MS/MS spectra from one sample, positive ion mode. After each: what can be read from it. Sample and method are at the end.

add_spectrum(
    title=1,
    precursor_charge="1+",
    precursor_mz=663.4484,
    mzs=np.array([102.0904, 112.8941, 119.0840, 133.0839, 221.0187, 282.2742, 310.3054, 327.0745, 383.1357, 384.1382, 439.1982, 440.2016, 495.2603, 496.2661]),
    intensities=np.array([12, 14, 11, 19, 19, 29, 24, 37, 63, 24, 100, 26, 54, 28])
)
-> [M+H]+ of C42H63O4P; a weak lead is Tris(2,4-di-tert-butylphenyl)phosphate, CC(C)(C)c1ccc(OP(=O)(Oc2ccc(C(C)(C)C)cc2C(C)(C)C)Oc2ccc(C(C)(C)C)cc2C(C)(C)C)c(C(C)(C)C)c1 or something close to it. tR 0.8 min. Collision energy 51.
Candidates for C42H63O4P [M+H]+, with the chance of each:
Tris(2,4-di-tert-butylphenyl)phosphate, CC(C)(C)c1ccc(OP(=O)(Oc2ccc(C(C)(C)C)cc2C(C)(C)C)Oc2ccc(C(C)(C)C)cc2C(C)(C)C)c(C(C)(C)C)c1 0.39
none of these 0.61
Peak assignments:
495.2603: C30H40O4P+
439.1982: C26H32O4P+
383.1357: C22H24O4P+
327.0745: C18H16O4P+
119.0840: C9H11+

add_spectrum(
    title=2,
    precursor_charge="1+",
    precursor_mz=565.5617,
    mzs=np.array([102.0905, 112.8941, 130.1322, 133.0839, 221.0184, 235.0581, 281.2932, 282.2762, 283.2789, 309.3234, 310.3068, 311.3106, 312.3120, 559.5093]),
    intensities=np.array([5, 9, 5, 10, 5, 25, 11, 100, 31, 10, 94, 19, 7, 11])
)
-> [M+H]+ of C36H72N2O2; a weak lead is N-[2-(hexadecanoylamino)ethyl]octadecanamide, CCCCCCCCCCCCCCCCCC(=O)NCCNC(=O)CCCCCCCCCCCCCCC or something close to it. Likely class: Fatty Acyls. tR 0.8 min. Collision energy 43.
Candidates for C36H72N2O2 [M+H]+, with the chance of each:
N-[2-(hexadecanoylamino)ethyl]octadecanamide, CCCCCCCCCCCCCCCCCC(=O)NCCNC(=O)CCCCCCCCCCCCCCC 0.65
none of these 0.35
Peak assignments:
310.3068: C20H40NO+
309.3234: C20H41N2+
282.2762: C18H36NO+
281.2932: C18H37N2+
102.0905: C5H12NO+

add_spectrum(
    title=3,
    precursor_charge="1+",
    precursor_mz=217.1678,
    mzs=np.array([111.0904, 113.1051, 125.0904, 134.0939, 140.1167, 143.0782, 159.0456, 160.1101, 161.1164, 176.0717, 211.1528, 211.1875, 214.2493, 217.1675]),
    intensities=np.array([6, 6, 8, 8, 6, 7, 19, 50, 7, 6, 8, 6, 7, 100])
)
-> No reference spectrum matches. No formula scored well. By mass alone: 160.1101 C11H14N+, 111.0904 C6H11N2+. tR 0.8 min. Collision energy 15.

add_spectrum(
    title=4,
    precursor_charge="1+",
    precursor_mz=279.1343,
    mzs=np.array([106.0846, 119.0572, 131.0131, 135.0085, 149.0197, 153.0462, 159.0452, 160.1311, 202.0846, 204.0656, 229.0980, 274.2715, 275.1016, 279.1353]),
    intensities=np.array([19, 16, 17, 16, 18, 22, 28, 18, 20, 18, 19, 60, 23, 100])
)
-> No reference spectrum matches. No formula scored well. By mass alone: 106.0846 C4H12NO2+. tR 0.8 min. Collision energy 20.

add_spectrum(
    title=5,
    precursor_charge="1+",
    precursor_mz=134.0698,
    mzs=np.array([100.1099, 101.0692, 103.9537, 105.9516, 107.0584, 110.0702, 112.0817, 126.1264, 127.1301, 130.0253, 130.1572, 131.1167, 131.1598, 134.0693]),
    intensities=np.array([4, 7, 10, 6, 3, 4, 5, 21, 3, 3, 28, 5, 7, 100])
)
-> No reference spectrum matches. No formula scored well. Neutral losses: HCN to 107.0584. tR 0.8 min. Collision energy 8.

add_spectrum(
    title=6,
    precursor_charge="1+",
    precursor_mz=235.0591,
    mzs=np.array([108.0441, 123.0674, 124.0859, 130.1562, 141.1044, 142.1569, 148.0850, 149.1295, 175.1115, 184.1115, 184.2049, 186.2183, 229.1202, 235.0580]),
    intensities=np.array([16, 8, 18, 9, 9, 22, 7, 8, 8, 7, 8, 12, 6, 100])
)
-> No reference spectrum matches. No formula scored well. tR 0.9 min. Collision energy 16.

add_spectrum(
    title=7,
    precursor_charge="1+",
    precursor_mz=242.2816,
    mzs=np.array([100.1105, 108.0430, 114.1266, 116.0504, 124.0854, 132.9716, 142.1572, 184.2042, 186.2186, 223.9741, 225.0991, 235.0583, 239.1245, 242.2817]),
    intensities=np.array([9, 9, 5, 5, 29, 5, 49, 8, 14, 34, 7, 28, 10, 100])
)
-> Ion formula probably C16H36N+. tR 0.9 min. Collision energy 17.

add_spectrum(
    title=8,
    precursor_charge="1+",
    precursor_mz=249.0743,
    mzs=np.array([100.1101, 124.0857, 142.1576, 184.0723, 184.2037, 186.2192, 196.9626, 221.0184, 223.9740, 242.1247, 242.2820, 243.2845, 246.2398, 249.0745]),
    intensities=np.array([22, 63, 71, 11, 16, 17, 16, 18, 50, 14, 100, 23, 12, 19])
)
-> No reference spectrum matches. No formula scored well. By mass alone: 124.0857 C6H10N3+. tR 0.9 min. Collision energy 17.

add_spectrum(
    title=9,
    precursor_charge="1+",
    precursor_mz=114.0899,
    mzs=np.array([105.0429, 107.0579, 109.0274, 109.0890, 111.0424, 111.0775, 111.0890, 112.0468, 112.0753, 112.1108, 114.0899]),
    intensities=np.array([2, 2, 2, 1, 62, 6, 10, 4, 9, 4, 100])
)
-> Ion formula probably C6H12NO+. Possibly formed in the source. tR 0.9 min. Collision energy 7.

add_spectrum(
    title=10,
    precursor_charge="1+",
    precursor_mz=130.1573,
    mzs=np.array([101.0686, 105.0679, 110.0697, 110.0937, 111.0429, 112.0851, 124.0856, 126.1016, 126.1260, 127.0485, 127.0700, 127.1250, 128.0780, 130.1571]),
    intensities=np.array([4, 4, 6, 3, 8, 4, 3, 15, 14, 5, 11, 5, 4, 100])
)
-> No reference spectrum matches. No formula scored well. tR 0.9 min. Collision energy 8.

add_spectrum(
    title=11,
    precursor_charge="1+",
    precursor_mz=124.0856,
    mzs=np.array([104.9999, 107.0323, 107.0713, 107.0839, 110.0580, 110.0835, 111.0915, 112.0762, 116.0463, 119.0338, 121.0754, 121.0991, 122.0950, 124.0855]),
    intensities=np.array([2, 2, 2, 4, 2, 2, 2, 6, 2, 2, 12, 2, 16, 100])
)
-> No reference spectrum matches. No formula scored well. By mass alone: 107.0839 C8H11+. tR 1.0 min. Collision energy 7.

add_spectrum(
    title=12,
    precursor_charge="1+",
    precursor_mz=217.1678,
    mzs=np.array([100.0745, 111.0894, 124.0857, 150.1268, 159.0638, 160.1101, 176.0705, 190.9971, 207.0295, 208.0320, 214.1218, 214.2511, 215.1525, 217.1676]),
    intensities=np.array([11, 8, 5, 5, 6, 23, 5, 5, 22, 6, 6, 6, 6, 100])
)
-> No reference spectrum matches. No formula scored well. By mass alone: 160.1101 C11H14N+, 150.1268 C10H16N+. tR 1.0 min. Collision energy 15.

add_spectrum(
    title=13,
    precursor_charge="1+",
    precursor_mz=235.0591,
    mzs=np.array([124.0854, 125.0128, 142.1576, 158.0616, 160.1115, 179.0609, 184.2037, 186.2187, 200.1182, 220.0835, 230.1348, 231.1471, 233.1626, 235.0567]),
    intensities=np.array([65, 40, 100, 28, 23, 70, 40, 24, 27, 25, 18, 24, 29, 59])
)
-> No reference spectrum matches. No formula scored well. By mass alone: 124.0854 C6H10N3+. tR 1.0 min. Collision energy 16.

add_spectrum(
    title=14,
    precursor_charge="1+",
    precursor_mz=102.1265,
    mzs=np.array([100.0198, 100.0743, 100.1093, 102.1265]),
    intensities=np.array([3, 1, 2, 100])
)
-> Ion formula probably C6H16N+. Possibly formed in the source. tR 1.1 min. Collision energy 6.

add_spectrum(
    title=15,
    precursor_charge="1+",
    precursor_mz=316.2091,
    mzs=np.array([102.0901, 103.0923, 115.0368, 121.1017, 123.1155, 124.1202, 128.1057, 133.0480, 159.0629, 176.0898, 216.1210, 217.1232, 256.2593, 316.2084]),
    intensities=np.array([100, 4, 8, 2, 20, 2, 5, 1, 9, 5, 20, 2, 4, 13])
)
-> [M+H]+ of C16H29NO5; best candidate, uncertain: COC(=O)CCC(=O)OCCN1C(C)(C)CC(O)CC1(C)C. Likely class: Fatty Acyls. tR 1.1 min. Collision energy 23.
Candidates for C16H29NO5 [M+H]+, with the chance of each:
COC(=O)CCC(=O)OCCN1C(C)(C)CC(O)CC1(C)C 0.60
C=C(CC(=O)OC)OOCCN1C(C)(C)CC(O)CC1(C)C 0.07
COC(=O)CCC(=O)OCCN1C(C)(C)CCC(O)C1(C)C 0.05
none of these 0.28
Peak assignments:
316.2084: precursor
216.1210: C10H18NO4+
176.0898: C7H14NO4+
128.1057: C7H14NO+
123.1155: C9H15+
102.0901: C5H12NO+

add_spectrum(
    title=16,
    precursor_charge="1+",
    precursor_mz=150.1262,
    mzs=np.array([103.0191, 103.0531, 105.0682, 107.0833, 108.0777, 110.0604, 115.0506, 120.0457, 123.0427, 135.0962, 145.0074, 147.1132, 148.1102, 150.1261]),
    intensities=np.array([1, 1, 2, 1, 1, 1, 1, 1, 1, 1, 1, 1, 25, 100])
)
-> Ion formula C10H16N+; adduct and structure open. This scan alone may not settle the call. tR 1.1 min. Collision energy 10.

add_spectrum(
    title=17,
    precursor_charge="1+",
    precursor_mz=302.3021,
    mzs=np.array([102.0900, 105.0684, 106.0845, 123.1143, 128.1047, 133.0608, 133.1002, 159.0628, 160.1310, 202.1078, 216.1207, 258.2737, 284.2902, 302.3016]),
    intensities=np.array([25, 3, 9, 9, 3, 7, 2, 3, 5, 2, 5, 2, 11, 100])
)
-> Ion formula C18H40NO2+; adduct and structure open. tR 1.1 min. Collision energy 22.

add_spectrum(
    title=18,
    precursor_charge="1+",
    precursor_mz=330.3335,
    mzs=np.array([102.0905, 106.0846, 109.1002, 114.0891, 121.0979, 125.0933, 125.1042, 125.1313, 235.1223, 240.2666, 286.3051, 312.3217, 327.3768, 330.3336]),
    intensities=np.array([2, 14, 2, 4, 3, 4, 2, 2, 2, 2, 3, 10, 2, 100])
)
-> Ion formula probably C20H44NO2+. tR 1.1 min. Collision energy 24.

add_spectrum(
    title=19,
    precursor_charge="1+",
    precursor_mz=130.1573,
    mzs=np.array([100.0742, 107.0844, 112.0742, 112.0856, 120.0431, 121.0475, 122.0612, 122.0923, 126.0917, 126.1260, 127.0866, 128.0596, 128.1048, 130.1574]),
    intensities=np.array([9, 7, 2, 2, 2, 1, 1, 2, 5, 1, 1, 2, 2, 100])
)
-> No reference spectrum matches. No formula scored well. tR 1.3 min. Collision energy 8.

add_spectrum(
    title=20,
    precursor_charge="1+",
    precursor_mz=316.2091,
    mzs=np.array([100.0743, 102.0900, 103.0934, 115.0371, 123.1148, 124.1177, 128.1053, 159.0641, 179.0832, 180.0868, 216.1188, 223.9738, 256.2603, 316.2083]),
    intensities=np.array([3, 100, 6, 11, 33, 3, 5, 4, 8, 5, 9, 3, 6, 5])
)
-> Ion formula probably C16H30NO5+. This scan alone may not settle the call. tR 1.3 min. Collision energy 23.
Candidates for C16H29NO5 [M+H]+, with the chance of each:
COC(=O)CCC(=O)OCCN1C(C)(C)CC(O)CC1(C)C 0.22
C=C(CC(=O)OC)OOCCN1C(C)(C)CC(O)CC1(C)C 0.04
none of these 0.74
Peak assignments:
316.2083: precursor
128.1053: C7H14NO+
115.0371: C5H7O3+
102.0900: C5H12NO+

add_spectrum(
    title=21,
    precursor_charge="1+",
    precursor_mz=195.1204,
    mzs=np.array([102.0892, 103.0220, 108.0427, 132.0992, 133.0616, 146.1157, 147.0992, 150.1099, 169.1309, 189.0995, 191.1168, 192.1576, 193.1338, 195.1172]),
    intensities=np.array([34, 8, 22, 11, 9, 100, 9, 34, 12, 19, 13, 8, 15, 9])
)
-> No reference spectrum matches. No formula scored well. tR 1.3 min. Collision energy 13.

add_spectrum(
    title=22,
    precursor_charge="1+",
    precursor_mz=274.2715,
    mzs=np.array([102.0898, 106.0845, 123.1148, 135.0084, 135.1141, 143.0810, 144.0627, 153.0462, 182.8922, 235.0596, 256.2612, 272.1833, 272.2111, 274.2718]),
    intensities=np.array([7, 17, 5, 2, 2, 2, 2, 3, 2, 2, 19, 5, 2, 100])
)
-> Ion formula probably C16H36NO2+. tR 1.3 min. Collision energy 19.
Candidates, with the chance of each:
Palmitic acid, CCCCCCCCCCCCCCCC(=O)O as [M+NH4]+ 0.25
Lauryldiethanolamine, CCCCCCCCCCCCN(CCO)CCO as [M+H]+ 0.10
none of these 0.65
Peak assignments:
274.2718: precursor
256.2612: C16H34NO+
123.1148: C9H15+
106.0845: C4H12NO2+
102.0898: C5H12NO+

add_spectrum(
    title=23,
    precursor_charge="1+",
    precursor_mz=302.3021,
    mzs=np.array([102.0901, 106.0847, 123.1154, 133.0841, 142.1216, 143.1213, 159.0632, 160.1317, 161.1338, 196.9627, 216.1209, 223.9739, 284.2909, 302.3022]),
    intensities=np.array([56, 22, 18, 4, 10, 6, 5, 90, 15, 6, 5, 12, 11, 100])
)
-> Ion formula C18H40NO2+; adduct and structure open. This scan alone may not settle the call. tR 1.3 min. Collision energy 22.
Peak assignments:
302.3022: precursor
284.2909: C18H38NO+
160.1317: C8H18NO2+
123.1154: C9H15+

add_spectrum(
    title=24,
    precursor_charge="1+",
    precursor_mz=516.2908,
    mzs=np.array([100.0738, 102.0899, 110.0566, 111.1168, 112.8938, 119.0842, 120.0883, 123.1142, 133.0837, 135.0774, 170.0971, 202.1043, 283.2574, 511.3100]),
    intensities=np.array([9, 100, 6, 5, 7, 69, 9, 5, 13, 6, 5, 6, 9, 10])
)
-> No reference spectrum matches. No formula scored well. By mass alone: 119.0842 C9H11+, 111.1168 C8H15+. tR 1.3 min. Collision energy 39.

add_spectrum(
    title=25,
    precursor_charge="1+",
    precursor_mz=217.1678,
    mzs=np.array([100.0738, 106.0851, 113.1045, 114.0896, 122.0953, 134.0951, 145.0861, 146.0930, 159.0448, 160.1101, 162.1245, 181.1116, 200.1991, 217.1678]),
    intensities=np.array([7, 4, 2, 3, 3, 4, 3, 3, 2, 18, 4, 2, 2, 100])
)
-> Ion formula probably C14H21N2+. This scan alone may not settle the call. The spectrum may be mixed. tR 1.4 min. Collision energy 15.

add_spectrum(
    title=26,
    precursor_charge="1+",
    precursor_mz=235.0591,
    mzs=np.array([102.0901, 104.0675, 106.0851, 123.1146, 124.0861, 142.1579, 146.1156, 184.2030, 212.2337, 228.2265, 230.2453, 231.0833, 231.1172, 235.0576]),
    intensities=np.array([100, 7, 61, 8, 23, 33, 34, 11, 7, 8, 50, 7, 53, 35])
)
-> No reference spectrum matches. No formula scored well. By mass alone: 106.0851 C4H12NO2+. tR 1.4 min. Collision energy 16.

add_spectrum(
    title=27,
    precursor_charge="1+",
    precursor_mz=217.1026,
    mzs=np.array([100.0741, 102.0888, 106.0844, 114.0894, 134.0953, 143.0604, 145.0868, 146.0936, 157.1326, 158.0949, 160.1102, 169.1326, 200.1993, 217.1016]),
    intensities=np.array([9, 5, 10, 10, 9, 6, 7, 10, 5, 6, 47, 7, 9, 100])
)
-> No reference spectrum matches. No formula scored well. By mass alone: 106.0844 C4H12NO2+. tR 1.4 min. Collision energy 14.9.

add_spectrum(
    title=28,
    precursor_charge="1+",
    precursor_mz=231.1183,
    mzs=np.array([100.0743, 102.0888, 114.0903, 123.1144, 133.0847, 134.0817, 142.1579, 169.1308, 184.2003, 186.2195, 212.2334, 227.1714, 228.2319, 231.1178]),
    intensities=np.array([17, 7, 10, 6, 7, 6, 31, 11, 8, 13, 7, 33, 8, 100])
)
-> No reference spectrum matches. No formula scored well. tR 1.4 min. Collision energy 16.

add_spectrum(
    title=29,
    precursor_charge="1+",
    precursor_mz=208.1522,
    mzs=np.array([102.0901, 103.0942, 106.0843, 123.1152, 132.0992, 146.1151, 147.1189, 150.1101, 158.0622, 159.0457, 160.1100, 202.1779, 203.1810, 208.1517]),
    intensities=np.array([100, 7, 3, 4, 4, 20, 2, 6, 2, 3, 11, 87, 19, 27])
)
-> Ion formula probably C9H22NO4+. The call may need more than this one scan. tR 1.4 min. Collision energy 14.

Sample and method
Organism or sample type: Homo sapiens
MS platform: Agilent 6550 QTOF
This injection: clinical group: unexplained infertility; method: HILIC positive mode; material: follicular fluid; sample source: Follicular fluid; fertility status: UI
Title: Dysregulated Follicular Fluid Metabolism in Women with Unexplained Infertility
